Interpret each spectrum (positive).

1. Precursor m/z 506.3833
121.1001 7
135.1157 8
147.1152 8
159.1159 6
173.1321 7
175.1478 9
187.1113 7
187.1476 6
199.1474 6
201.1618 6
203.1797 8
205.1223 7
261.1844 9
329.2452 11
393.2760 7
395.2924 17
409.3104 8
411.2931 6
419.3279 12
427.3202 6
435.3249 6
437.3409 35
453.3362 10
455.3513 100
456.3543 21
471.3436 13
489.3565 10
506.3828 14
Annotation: Best ion formula, uncertain: C30H52NO5+. Eluted at 351 s.

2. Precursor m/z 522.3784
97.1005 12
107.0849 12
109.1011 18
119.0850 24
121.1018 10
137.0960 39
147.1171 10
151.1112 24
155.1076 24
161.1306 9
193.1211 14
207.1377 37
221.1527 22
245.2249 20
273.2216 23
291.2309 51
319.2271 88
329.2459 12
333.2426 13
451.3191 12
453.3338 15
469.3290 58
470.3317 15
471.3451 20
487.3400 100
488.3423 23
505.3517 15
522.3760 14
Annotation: Ion C30H52NO6+, likely [M+NH4]+ of C30H48O6; structure open. This scan alone may not settle the call. Estimated probability 0.88. Eluted at 353 s.
Peak formulas, by exact mass: 97.1005 C7H13+; 107.0849 C8H11+; 109.1011 C8H13+; 119.0850 C9H11+; 137.0960 C9H13O+; 147.1171 C11H15+; 151.1112 C10H15O+; 155.1076 C9H15O2+; 193.1211 C12H17O2+; 207.1377 C13H19O2+; 221.1527 C14H21O2+; 245.2249 C18H29+; 273.2216 C19H29O+; 291.2309 C19H31O2+; 319.2271 C20H31O3+; 329.2459 C22H33O2+; 333.2426 C21H33O3+; 451.3191 C30H43O3+ (H9NO3 lost); 469.3290 C30H45O4+ (2 H2O + NH3 lost); 487.3400 C30H47O5+ (H2O + NH3 lost); 505.3517 C30H49O6+ (NH3 lost); 522.3760 precursor

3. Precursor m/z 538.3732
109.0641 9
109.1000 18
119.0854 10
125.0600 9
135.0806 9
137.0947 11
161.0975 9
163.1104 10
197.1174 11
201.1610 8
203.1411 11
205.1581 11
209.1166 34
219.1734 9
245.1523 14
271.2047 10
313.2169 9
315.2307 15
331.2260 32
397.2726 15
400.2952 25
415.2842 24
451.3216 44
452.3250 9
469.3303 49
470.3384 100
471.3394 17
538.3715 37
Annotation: Best ion formula, uncertain: C30H52NO7+. This ion alone may not settle the call. Eluted at 355 s.

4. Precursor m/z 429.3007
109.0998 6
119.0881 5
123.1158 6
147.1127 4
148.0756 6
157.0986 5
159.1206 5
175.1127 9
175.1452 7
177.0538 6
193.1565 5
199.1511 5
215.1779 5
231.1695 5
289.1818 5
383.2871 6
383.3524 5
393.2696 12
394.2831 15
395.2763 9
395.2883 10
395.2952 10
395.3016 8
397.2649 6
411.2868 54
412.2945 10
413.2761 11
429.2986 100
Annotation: Composition C27H41O4+; not identified further. This scan alone may not settle the call. Estimated probability 0.94. Eluted at 358 s.
Peak formulas, by exact mass: 109.0998 C8H13+; 123.1158 C9H15+; 175.1127 C12H15O+; 177.0538 C10H9O3+; 193.1565 C13H21O+; 215.1779 C16H23+; 289.1818 C18H25O3+; 411.2868 C27H39O3+ (H2O lost); 429.2986 precursor

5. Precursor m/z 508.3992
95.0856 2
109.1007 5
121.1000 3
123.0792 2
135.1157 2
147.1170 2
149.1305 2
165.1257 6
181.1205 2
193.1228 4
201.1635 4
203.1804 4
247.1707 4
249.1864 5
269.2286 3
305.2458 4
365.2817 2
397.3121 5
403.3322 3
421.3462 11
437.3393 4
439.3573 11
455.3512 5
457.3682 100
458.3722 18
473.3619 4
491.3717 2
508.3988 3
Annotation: Ion C30H54NO5+, likely [M+NH4]+ of C30H50O5; structure open. Eluted at 363 s.

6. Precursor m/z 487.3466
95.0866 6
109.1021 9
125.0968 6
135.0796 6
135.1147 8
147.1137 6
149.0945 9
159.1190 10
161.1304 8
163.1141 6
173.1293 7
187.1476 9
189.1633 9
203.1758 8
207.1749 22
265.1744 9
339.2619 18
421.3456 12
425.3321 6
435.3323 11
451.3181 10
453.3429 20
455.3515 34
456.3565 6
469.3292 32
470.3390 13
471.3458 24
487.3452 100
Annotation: Best ion formula, uncertain: C30H47O5+. This scan alone may not settle the call. Eluted at 364 s.

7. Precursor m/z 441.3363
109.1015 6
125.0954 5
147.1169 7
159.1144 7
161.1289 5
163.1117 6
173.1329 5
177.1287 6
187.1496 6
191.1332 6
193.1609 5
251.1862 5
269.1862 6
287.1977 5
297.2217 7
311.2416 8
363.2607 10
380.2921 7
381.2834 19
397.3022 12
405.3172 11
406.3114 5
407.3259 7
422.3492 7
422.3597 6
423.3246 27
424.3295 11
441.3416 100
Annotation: Formula candidates: C24H45N2O5+ (score 0.09, explains 77%). Neutral losses: H2O to 423.3246, 2 H2O to 405.3172. Small ions: 109.1015 C8H13+. Eluted at 364 s.

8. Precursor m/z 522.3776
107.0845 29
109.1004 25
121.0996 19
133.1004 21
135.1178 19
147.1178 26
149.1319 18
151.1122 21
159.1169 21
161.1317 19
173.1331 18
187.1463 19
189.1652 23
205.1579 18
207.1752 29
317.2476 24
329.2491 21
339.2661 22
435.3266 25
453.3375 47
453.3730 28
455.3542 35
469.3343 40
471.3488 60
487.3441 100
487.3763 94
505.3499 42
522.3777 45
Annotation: Best ion formula, uncertain: C30H52NO6+. Estimated probability 0.66. Eluted at 368 s.
Peak formulas, by exact mass: 107.0845 C8H11+; 109.1004 C8H13+; 135.1178 C10H15+; 147.1178 C11H15+; 151.1122 C10H15O+; 159.1169 C12H15+; 173.1331 C13H17+; 187.1463 C14H19+; 189.1652 C14H21+; 205.1579 C14H21O+; 207.1752 C14H23O+; 317.2476 C21H33O2+; 329.2491 C22H33O2+; 469.3343 C30H45O4+ (2 H2O + NH3 lost); 487.3441 C30H47O5+ (H2O + NH3 lost); 505.3499 C30H49O6+ (NH3 lost); 522.3777 precursor

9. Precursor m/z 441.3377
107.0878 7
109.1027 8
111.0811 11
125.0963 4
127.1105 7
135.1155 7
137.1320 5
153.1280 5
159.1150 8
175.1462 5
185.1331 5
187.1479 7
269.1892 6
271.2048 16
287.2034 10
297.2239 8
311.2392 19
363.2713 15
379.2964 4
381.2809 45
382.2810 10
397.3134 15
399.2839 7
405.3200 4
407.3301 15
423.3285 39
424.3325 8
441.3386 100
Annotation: Best ion formula, uncertain: C29H45O3+. Estimated probability 0.57. Eluted at 368 s.
Peak formulas, by exact mass: 109.1027 C8H13+; 111.0811 C7H11O+; 125.0963 C8H13O+; 127.1105 C8H15O+; 135.1155 C10H15+; 137.1320 C10H17+; 153.1280 C10H17O+; 159.1150 C12H15+; 175.1462 C13H19+; 185.1331 C14H17+; 187.1479 C14H19+; 269.1892 C19H25O+; 271.2048 C19H27O+; 297.2239 C21H29O+; 311.2392 C22H31O+; 363.2713 C26H35O+ (C3H10O2 lost); 379.2964 C27H39O+ (C2H6O2 lost); 381.2809 C26H37O2+ (C3H8O lost); 397.3134 C27H41O2+ (C2H4O lost); 399.2839 C26H39O3+ (C3H6 lost); 423.3285 C29H43O2+ (H2O lost); 441.3386 precursor

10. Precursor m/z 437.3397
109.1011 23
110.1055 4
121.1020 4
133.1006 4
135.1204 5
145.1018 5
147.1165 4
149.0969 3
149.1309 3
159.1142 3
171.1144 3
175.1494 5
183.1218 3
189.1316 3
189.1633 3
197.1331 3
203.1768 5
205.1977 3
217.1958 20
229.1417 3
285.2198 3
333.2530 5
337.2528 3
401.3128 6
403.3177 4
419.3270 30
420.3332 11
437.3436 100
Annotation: Best ion formula, uncertain: C30H45O2+. This scan alone may not settle the call. Estimated probability 0.77. Eluted at 371 s.
Peak formulas, by exact mass: 109.1011 C8H13+; 145.1018 C11H13+; 147.1165 C11H15+; 149.0969 C10H13O+; 175.1494 C13H19+; 189.1633 C14H21+; 197.1331 C15H17+; 203.1768 C15H23+; 217.1958 C16H25+; 285.2198 C20H29O+; 337.2528 C24H33O+; 419.3270 C30H43O+ (H2O lost); 437.3436 precursor

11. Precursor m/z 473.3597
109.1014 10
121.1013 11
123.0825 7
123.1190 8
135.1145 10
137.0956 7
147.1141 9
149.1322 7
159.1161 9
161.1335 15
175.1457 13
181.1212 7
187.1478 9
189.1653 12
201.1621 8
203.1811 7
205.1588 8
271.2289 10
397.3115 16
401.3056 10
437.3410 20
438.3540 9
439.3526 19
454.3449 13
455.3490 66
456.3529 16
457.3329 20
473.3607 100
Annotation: Best ion formula, uncertain: C30H49O4+. Estimated probability 0.89. Eluted at 376 s.
Peak formulas, by exact mass: 109.1014 C8H13+; 137.0956 C9H13O+; 159.1161 C12H15+; 175.1457 C13H19+; 181.1212 C11H17O2+; 187.1478 C14H19+; 189.1653 C14H21+; 201.1621 C15H21+; 203.1811 C15H23+; 205.1588 C14H21O+; 271.2289 C16H31O3+; 397.3115 C27H41O2+ (C3H8O2 lost); 401.3056 C26H41O3+ (C4H8O lost); 437.3410 C30H45O2+ (2 H2O lost); 455.3490 C30H47O3+ (H2O lost); 457.3329 C29H45O4+ (CH4 lost); 473.3607 precursor

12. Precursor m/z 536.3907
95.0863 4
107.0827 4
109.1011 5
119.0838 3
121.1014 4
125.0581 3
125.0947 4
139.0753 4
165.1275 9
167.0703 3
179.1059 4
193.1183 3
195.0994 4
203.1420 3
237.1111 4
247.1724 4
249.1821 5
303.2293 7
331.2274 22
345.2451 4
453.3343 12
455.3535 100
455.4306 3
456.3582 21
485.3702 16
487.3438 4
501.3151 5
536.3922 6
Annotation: Formula candidates: C31H54NO6+ (score 0.28, explains 90%). Eluted at 377 s.

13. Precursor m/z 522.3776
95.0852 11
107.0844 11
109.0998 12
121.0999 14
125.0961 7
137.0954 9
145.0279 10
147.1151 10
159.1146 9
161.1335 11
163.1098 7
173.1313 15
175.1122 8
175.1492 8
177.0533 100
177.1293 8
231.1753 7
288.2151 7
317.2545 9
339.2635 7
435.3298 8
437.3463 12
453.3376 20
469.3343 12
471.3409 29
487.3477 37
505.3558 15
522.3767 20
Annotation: Best ion formula, uncertain: C30H52NO6+. Estimated probability 0.66. Eluted at 378 s.
Peak formulas, by exact mass: 95.0852 C7H11+; 107.0844 C8H11+; 109.0998 C8H13+; 125.0961 C8H13O+; 137.0954 C9H13O+; 145.0279 C9H5O2+; 147.1151 C11H15+; 163.1098 C11H15O+; 173.1313 C13H17+; 175.1122 C12H15O+; 175.1492 C13H19+; 177.0533 C10H9O3+; 231.1753 C16H23O+; 288.2151 C15H30NO4+; 469.3343 C30H45O4+ (2 H2O + NH3 lost); 505.3558 C30H49O6+ (NH3 lost); 522.3767 precursor

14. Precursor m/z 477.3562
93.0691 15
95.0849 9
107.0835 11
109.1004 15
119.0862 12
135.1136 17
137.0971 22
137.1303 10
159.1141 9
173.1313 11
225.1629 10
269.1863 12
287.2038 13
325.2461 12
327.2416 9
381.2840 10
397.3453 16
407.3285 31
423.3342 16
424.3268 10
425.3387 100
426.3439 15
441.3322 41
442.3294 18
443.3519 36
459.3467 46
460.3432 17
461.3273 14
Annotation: Composition C29H49O5+; not identified further. Eluted at 380 s.

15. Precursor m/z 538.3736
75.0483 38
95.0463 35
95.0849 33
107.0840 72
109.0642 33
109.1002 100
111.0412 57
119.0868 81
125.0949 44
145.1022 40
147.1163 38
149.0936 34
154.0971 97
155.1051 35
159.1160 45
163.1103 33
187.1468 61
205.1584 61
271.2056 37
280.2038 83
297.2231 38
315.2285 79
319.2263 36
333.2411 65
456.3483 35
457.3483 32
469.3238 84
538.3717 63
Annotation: Best ion formula, uncertain: C30H52NO7+. This scan alone may not settle the call. Estimated probability 0.81. Eluted at 385 s.
Peak formulas, by exact mass: 95.0849 C7H11+; 107.0840 C8H11+; 109.0642 C7H9O+; 109.1002 C8H13+; 119.0868 C9H11+; 125.0949 C8H13O+; 145.1022 C11H13+; 147.1163 C11H15+; 155.1051 C9H15O2+; 159.1160 C12H15+; 163.1103 C11H15O+; 187.1468 C14H19+; 205.1584 C14H21O+; 271.2056 C19H27O+; 280.2038 C20H26N+; 315.2285 C21H31O2+; 319.2263 C20H31O3+; 333.2411 C21H33O3+; 456.3483 C29H46NO3+ (CH6O4 lost); 457.3483 C26H49O6+ (C4H3NO lost); 538.3717 precursor

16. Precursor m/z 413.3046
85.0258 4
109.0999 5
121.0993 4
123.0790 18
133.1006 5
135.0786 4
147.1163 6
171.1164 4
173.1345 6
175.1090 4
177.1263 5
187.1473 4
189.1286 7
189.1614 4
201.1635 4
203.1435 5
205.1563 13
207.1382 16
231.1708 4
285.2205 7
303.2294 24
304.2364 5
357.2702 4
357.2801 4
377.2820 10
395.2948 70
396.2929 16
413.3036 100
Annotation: Best ion formula, uncertain: C27H41O3+. Estimated probability 0.86. Eluted at 386 s.
Peak formulas, by exact mass: 109.0999 C8H13+; 123.0790 C8H11O+; 135.0786 C9H11O+; 147.1163 C11H15+; 171.1164 C13H15+; 177.1263 C12H17O+; 187.1473 C14H19+; 189.1286 C13H17O+; 189.1614 C14H21+; 201.1635 C15H21+; 203.1435 C14H19O+; 205.1563 C14H21O+; 207.1382 C13H19O2+; 285.2205 C20H29O+; 303.2294 C20H31O2+; 357.2801 C24H37O2+ (C3H4O lost); 377.2820 C27H37O+ (2 H2O lost); 395.2948 C27H39O2+ (H2O lost); 413.3036 precursor
Ranked candidates for C27H40O3 [M+H]+: CC(CO)CC1=C2CC3C4CC=C5CC(O)CCC5(C)C4CCC3(C)C2C(C)C1=O: 10%; other: 90%

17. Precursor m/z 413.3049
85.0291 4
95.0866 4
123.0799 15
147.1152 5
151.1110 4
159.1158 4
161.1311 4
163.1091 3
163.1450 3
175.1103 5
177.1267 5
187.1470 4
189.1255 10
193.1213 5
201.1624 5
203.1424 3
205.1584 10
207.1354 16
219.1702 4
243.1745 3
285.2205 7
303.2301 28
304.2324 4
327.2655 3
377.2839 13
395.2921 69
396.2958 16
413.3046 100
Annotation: Best ion formula, uncertain: C27H41O3+. Estimated probability 0.80. Eluted at 388 s.
Peak formulas, by exact mass: 85.0291 C4H5O2+; 95.0866 C7H11+; 123.0799 C8H11O+; 147.1152 C11H15+; 151.1110 C10H15O+; 159.1158 C12H15+; 175.1103 C12H15O+; 177.1267 C12H17O+; 187.1470 C14H19+; 189.1255 C13H17O+; 193.1213 C12H17O2+; 201.1624 C15H21+; 203.1424 C14H19O+; 205.1584 C14H21O+; 207.1354 C13H19O2+; 243.1745 C17H23O+; 285.2205 C20H29O+; 303.2301 C20H31O2+; 327.2655 C23H35O+ (C4H6O2 lost); 377.2839 C27H37O+ (2 H2O lost); 395.2921 C27H39O2+ (H2O lost); 413.3046 precursor

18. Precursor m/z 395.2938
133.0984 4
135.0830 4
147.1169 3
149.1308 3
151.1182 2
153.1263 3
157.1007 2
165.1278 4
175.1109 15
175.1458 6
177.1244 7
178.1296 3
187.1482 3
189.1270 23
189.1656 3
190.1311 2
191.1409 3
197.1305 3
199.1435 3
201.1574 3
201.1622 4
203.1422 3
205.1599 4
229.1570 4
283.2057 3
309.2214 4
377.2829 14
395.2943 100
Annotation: Best ion formula, uncertain: C27H39O2+. Estimated probability 0.57. Eluted at 389 s.
Peak formulas, by exact mass: 147.1169 C11H15+; 153.1263 C10H17O+; 157.1007 C12H13+; 165.1278 C11H17O+; 175.1109 C12H15O+; 175.1458 C13H19+; 187.1482 C14H19+; 189.1270 C13H17O+; 189.1656 C14H21+; 191.1409 C13H19O+; 197.1305 C15H17+; 201.1622 C15H21+; 203.1422 C14H19O+; 205.1599 C14H21O+; 229.1570 C16H21O+; 283.2057 C20H27O+; 309.2214 C22H29O+ (C5H10O lost); 377.2829 C27H37O+ (H2O lost); 395.2943 precursor

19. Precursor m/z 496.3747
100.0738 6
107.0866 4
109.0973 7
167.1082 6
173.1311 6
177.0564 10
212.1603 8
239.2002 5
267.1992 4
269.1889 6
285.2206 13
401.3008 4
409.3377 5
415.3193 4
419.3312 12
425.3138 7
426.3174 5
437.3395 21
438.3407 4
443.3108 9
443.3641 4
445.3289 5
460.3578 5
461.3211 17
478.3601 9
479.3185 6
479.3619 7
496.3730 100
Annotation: Best ion formula, uncertain: C32H50NO3+. This ion alone may not settle the call. Estimated probability 0.69. Eluted at 391 s.
Peak formulas, by exact mass: 100.0738 C5H10NO+; 107.0866 C8H11+; 167.1082 C10H15O2+; 173.1311 C13H17+; 239.2002 C15H27O2+; 269.1889 C19H25O+; 285.2206 C20H29O+; 401.3008 C26H41O3+ (C6H9N lost); 415.3193 C27H43O3+ (C5H7N lost); 419.3312 C30H43O+ (C2H7NO2 lost); 426.3174 C31H40N+ (CH10O3 lost); 437.3395 C30H45O2+ (C2H5NO lost); 460.3578 C32H46NO+ (2 H2O lost); 496.3730 precursor

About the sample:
Organism: Euphorbia milii
Acquired on: Maxis II q-TOF
Preparation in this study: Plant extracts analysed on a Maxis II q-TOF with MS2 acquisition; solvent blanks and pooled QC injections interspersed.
Project: Various plant parts
